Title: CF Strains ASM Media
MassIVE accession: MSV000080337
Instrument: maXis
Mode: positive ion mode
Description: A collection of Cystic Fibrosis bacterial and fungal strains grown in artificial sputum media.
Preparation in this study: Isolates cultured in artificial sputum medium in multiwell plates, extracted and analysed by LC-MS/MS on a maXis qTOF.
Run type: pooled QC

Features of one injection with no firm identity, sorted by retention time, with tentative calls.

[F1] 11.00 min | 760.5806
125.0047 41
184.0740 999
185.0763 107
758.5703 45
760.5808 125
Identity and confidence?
Ion C42H83NO8P+, likely [M+H]+ of C42H82NO8P; structure open. Confidence 0.92.

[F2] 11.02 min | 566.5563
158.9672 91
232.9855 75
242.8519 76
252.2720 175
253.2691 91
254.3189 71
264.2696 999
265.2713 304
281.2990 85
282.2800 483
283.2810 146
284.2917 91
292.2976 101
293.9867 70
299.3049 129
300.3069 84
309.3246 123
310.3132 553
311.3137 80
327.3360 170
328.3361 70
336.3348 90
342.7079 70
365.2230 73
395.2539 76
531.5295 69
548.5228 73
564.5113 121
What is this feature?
The ion is C36H72NO3+. This scan alone may not settle the call. Confidence 0.97.

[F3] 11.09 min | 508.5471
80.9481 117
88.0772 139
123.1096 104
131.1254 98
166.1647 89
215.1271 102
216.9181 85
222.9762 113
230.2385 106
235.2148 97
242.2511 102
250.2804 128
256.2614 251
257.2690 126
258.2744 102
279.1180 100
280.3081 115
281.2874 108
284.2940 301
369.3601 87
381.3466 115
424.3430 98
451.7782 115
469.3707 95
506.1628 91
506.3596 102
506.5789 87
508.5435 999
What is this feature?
Ion formula probably C34H70NO+.

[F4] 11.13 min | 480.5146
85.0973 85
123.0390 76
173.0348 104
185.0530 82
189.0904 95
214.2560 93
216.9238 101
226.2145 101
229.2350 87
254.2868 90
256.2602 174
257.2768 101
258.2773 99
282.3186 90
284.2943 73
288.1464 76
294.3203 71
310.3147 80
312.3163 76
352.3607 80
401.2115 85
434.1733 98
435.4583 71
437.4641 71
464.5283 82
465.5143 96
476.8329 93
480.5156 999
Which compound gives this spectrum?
Mass differences fit C2H7N to 435.4583. Ion formula probably C32H66NO+.

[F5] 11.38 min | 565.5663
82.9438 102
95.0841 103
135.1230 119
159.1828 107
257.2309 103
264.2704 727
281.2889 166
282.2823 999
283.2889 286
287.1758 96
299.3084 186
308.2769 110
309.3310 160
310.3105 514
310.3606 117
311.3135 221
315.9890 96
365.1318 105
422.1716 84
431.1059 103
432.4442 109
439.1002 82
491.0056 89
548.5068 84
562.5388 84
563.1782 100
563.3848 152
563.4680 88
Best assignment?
Ion formula probably C36H73N2O2+. Much of the strong signal is not assigned to this ion.

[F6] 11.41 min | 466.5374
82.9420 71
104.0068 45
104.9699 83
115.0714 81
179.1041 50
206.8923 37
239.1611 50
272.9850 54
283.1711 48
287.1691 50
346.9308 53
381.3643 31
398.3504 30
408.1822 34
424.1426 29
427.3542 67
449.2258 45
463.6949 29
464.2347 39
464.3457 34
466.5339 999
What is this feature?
Ion formula probably C32H68N+. This scan alone may not settle the call.

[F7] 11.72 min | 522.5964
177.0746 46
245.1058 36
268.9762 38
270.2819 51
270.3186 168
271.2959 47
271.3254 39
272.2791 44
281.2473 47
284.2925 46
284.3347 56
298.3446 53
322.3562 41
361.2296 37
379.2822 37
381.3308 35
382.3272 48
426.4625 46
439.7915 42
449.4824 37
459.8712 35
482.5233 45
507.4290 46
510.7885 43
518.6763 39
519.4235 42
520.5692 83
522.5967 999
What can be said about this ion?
Ion formula probably C36H76N+.

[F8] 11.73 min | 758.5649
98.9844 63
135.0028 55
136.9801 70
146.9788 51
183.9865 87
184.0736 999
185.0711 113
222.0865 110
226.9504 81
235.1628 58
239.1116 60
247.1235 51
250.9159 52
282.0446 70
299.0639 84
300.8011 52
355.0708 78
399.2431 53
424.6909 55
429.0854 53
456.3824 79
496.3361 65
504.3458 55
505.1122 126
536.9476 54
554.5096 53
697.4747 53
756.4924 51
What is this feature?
Assigned ions: 504.3458 C26H51NO6P+, 496.3361 C24H51NO7P+, 184.0736 C5H15NO4P+, 98.9844 H4O4P+. Ion formula probably C42H81NO8P+. Confidence 0.57.

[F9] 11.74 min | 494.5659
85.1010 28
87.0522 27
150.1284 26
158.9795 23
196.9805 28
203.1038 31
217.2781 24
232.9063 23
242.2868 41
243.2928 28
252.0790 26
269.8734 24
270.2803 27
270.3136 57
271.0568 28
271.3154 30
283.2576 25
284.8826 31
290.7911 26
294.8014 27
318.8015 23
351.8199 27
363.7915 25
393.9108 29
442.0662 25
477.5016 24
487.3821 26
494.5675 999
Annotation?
Ion formula probably C34H72N+.

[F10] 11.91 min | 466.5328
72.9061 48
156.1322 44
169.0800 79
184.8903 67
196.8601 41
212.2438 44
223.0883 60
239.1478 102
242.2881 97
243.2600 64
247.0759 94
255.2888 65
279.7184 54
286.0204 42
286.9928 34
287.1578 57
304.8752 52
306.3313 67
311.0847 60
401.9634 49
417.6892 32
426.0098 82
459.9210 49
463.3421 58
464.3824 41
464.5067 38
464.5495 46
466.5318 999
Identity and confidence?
Ion formula probably C32H68N+. This scan alone may not settle the call.

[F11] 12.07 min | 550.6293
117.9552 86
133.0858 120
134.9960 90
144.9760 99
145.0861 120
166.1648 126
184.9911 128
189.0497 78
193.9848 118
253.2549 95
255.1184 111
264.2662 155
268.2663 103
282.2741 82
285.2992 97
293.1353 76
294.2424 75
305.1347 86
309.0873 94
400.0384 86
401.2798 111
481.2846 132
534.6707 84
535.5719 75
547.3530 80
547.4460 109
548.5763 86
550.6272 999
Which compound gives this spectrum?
Ion formula probably C38H80N+.

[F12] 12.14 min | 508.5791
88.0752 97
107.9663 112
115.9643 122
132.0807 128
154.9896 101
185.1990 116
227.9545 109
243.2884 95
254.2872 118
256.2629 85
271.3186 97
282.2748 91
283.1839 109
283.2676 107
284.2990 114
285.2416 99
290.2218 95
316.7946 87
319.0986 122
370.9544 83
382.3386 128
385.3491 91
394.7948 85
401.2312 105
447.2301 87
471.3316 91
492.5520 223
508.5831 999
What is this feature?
Ion formula probably C35H74N+. This scan alone may not settle the call.

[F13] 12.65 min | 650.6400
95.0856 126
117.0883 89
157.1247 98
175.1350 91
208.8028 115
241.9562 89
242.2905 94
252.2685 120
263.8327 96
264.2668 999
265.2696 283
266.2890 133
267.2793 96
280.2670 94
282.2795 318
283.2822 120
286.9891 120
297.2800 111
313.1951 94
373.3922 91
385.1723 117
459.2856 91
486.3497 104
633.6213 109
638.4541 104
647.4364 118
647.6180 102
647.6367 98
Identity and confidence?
Ion C42H84NO3+, likely [M+H]+ of C42H83NO3; structure open. This scan alone may not settle the call. Confidence 0.74.

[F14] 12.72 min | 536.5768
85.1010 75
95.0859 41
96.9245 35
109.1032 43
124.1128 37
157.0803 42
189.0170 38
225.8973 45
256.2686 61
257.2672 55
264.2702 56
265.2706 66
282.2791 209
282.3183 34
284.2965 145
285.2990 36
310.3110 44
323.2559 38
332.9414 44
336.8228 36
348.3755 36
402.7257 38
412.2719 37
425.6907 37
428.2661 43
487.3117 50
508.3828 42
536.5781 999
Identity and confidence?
Ion formula probably C36H74NO+.

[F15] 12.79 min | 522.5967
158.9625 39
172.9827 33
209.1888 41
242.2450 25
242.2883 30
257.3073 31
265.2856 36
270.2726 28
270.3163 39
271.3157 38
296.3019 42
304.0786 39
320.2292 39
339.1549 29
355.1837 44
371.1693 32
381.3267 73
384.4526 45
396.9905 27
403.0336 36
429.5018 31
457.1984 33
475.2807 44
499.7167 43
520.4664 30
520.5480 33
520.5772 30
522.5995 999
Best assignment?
Ion formula probably C36H76N+.

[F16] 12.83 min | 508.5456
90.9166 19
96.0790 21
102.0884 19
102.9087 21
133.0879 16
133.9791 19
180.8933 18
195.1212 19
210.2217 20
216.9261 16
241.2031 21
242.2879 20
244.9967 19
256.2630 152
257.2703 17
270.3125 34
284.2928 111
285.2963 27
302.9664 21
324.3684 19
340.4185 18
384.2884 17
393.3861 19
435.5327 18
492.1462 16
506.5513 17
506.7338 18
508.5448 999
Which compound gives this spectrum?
Ion formula probably C34H70NO+.

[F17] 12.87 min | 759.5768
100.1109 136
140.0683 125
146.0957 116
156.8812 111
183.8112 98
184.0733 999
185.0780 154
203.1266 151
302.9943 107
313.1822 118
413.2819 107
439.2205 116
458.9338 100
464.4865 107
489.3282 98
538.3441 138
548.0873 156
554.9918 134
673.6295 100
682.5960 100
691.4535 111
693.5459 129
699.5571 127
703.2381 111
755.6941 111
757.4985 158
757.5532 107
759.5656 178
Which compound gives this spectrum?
Mass differences fit C2H4O2 to 699.5571. Ion formula probably C42H81NO8P+. The selected precursor is its M+1 isotope peak. Confidence 0.52.

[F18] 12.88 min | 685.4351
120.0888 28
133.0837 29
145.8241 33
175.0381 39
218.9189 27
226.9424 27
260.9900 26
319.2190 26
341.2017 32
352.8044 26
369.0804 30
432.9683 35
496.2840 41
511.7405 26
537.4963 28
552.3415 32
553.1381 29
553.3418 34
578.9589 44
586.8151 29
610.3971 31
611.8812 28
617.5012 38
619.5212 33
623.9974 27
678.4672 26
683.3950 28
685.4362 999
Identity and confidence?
The ion is C42H63NaO4P+. Another ion of the same compound would help confirm this.

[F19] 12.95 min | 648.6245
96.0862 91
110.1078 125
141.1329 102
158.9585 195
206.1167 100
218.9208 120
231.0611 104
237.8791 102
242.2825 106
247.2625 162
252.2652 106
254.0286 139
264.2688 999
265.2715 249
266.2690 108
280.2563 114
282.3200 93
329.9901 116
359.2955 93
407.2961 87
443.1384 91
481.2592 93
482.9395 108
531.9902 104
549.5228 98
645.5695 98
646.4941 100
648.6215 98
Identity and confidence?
Peaks explained: 549.5228 C36H69O3+, 264.2688 C18H34N+, 242.2825 C16H36N+. Likely the lipid Cer 42:2;O2 (C42H81NO3, [M+H]+). Much of the strong signal is not assigned to this ion.
